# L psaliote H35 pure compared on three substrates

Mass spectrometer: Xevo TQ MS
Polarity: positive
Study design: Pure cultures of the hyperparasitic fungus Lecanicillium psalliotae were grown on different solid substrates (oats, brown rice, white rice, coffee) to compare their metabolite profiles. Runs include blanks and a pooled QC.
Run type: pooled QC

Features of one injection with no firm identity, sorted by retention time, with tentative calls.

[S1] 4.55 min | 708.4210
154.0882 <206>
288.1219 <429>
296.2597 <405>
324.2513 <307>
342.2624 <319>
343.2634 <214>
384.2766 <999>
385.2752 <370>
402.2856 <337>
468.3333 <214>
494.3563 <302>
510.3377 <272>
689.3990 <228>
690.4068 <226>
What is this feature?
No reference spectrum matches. No confident formula.

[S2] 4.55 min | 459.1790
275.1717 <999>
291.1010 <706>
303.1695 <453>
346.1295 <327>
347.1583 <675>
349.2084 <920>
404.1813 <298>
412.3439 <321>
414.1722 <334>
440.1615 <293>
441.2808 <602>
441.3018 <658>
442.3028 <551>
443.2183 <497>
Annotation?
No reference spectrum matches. No confident formula.

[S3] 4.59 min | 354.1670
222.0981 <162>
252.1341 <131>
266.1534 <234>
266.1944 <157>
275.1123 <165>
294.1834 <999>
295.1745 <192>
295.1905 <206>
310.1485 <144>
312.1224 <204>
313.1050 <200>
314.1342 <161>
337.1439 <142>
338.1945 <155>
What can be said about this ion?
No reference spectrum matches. Formula candidates: C14H29NO7P+ (score 0.35, explains 43%).
